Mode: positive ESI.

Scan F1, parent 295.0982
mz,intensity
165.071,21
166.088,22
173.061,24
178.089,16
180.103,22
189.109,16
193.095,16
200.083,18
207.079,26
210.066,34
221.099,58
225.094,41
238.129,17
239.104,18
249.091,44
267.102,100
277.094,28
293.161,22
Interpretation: Tentative composition C18H15O4+. (p = 0.56). Retention time: 4.7 min.
Annotated peaks: 165.071 C13H9+ | 173.061 C11H9O2+ | 207.079 C15H11O+ | 221.099 C16H13O+ | 239.104 C16H15O2+ | 249.091 C17H13O2+ | 267.102 C17H15O3+

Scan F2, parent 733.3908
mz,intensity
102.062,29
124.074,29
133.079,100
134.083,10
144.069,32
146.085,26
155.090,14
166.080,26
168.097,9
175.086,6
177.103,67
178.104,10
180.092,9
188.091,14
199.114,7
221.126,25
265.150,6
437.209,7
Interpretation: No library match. No confident formula. Retention time: 6.0 min.

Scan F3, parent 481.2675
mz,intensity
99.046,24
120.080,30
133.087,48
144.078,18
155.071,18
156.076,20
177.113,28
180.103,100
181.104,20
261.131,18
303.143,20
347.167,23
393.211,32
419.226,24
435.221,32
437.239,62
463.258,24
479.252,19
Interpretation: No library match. No confident formula. Losses from the precursor: H2O to 463.258. Low-mass fragments fit 99.046 C5H7O2+. Retention time: 4.7 min.

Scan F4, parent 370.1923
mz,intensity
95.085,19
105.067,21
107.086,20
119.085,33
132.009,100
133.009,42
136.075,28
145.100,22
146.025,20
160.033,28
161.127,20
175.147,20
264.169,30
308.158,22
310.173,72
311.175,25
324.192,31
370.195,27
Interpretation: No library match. No confident formula. Losses from the precursor: C2H4O2 to 310.173. Retention time: 7.1 min.

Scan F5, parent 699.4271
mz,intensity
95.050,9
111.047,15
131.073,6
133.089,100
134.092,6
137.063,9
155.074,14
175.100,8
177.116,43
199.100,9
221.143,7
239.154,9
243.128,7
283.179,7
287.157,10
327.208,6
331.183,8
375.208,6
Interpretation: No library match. Tentative formulas, best first: C43H54F3N4O+ (100% of fragment height); C42H56FN4O4+ (100% of fragment height). Retention time: 5.1 min.

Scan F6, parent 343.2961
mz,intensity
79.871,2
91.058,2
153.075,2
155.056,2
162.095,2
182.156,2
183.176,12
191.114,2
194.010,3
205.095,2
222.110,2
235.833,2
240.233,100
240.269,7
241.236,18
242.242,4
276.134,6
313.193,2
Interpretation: Composition C19H39N2O3+; not identified further. This scan alone may not settle the call. (p = 0.94). Retention time: 7.1 min.
Annotated peaks: 183.176 C12H23O+ | 240.233 C15H30NO+ | 240.269 C16H34N+

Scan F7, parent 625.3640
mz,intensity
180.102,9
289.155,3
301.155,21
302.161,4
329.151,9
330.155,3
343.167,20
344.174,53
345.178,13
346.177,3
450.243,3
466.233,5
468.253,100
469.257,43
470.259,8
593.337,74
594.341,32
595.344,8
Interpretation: Likely formula C34H48N4O7 ([M+H]+, ion C34H49N4O7+). This scan alone may not settle the call. (p = 0.88). Retention time: 5.3 min.
Annotated peaks: 180.102 C10H14NO2+ | 593.337 C33H45N4O6+

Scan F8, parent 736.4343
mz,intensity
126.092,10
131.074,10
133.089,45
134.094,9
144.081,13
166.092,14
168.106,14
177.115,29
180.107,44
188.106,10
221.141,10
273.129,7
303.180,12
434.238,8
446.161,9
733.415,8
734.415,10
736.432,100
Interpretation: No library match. No confident formula. Retention time: 5.5 min.

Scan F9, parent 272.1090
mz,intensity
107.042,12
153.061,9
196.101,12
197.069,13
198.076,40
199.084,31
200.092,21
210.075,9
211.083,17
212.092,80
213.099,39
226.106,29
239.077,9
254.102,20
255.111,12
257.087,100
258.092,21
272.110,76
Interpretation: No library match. Tentative formulas, best first: C10H19NNaO6+ (82% of fragment height). Retention time: 5.9 min.

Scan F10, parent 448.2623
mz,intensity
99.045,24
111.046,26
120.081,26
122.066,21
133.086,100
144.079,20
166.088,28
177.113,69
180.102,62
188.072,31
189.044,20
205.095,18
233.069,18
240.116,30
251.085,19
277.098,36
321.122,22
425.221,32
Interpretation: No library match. Tentative formulas, best first: C25H39NO4P+ (87% of fragment height). Retention time: 4.7 min.

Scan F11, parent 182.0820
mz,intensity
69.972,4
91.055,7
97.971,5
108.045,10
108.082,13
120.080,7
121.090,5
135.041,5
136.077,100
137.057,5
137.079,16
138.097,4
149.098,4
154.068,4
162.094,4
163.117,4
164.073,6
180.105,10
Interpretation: Likely formula C9H11NO3 ([M+H]+, ion C9H12NO3+). (p = 0.86). Retention time: 4.7 min.
Annotated peaks: 91.055 C7H7+ | 108.045 C6H6NO+ | 108.082 C7H10N+ | 120.080 C8H10N+ | 136.077 C8H10NO+

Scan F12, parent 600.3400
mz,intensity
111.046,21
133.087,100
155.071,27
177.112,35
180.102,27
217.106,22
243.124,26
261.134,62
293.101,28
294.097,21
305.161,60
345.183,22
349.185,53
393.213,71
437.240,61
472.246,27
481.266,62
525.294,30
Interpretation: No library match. Tentative formulas, best first: C30H50NO11+ (96% of fragment height). Low-mass fragments fit 111.046 C6H7O2+. Retention time: 4.8 min.

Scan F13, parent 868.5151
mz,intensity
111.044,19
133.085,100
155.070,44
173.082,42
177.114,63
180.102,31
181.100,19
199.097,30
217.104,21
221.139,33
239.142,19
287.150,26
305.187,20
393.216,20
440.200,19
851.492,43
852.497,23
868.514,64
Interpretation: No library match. No confident formula. Losses from the precursor: NH3 to 851.492. Retention time: 4.6 min.

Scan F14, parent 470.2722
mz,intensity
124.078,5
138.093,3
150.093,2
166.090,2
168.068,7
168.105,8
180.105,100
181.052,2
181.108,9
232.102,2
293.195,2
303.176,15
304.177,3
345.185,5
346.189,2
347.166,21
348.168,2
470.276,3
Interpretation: Tentative composition C31H36NO3+. May be an in-source fragment. Much of the strong signal is not assigned to this ion. Retention time: 5.4 min.

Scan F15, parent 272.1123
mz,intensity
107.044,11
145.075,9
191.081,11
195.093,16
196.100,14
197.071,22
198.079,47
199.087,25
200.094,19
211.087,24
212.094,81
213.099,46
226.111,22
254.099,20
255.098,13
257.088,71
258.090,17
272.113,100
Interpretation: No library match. No confident formula. Retention time: 5.9 min.

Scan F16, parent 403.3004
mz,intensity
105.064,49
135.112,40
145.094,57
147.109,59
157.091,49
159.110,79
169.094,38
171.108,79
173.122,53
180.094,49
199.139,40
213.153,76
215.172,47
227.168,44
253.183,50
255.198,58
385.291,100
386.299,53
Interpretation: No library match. No confident formula. Losses from the precursor: H2O to 385.291. Low-mass fragments fit 105.064 C3H9N2O2+. Retention time: 6.9 min.

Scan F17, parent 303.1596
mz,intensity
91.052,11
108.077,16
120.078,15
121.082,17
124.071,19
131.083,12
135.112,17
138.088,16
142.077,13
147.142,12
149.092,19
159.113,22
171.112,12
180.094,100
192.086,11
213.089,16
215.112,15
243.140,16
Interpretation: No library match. No confident formula. Losses from the precursor: C2H4O2 to 243.140. Low-mass fragments fit 135.112 C5H15N2O2+. Retention time: 6.9 min.

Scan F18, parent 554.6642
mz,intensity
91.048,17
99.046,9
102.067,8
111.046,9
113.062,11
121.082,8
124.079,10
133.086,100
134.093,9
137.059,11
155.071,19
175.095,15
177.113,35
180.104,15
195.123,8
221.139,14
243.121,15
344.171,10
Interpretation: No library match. No confident formula. Low-mass fragments fit 113.062 C6H9O2+, 99.046 C5H7O2+. Retention time: 5.3 min.

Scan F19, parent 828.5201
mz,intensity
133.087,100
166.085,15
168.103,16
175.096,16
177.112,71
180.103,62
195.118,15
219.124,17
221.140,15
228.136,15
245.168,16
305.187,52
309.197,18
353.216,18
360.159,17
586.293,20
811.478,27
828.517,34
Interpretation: Tentative composition C36H78NO19+. (p = 0.76). Retention time: 4.6 min.
Annotated peaks: 133.087 C6H13O3+ | 166.085 C9H12NO2+ | 168.103 C9H14NO2+ | 175.096 C8H15O4+ | 177.112 C8H17O4+ | 180.103 C10H14NO2+ | 195.118 C15H15+ | 219.124 C10H19O5+ | 221.140 C10H21O5+ | 305.187 C22H25O+ | 353.216 C16H33O8+ | 360.159 C23H22NO3+ | 828.517 C36H78NO19+ precursor

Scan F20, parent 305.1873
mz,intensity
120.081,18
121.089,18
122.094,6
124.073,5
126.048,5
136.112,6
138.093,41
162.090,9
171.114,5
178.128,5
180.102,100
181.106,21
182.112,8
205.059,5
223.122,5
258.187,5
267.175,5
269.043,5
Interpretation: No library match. Tentative formulas, best first: C17H25N2O3+ (64% of fragment height). Retention time: 7.0 min.

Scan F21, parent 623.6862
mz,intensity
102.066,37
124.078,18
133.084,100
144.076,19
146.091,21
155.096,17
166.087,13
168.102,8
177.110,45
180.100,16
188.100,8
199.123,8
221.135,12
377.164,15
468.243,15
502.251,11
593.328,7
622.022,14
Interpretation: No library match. No confident formula. Low-mass fragments fit 146.091 C5H12N3O2+. Retention time: 5.8 min.

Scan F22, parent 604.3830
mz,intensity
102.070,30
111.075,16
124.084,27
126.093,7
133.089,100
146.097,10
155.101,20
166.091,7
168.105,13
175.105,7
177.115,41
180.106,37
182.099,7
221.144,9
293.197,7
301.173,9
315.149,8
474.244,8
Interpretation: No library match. No confident formula. Low-mass fragments fit 126.093 C7H12NO+. Retention time: 5.2 min.

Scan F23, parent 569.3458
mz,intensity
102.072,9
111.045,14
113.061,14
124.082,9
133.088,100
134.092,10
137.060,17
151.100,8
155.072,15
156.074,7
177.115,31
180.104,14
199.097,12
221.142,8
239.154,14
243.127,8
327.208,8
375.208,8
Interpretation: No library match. No confident formula. Low-mass fragments fit 113.061 C6H9O2+. Retention time: 5.4 min.

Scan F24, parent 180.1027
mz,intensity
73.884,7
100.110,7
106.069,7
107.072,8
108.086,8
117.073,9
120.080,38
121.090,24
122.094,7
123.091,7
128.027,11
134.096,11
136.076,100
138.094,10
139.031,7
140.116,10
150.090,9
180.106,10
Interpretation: Likely formula C10H13NO2 ([M+H]+, ion C10H14NO2+). (p = 0.84). Retention time: 4.6 min.
Annotated peaks: 120.080 C8H10N+ | 134.096 C9H12N+ | 136.076 C8H10NO+ | 150.090 C9H12NO+

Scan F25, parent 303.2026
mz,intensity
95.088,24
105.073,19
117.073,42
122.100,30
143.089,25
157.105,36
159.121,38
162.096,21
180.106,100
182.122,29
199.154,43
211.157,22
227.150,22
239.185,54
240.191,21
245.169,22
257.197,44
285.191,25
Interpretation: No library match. No confident formula. Losses from the precursor: H2O to 285.191, CH2O2 to 257.197, CH2O2 + H2O to 239.185. Retention time: 5.5 min.

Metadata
Sample origin: Homo sapiens
Acquired on: maXis
Study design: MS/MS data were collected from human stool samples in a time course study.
This injection: material: stool; method: maXis instrument, MS/MS
Study: Human Stool Study from Human Stool
Tags: Human, Time Course, Stool
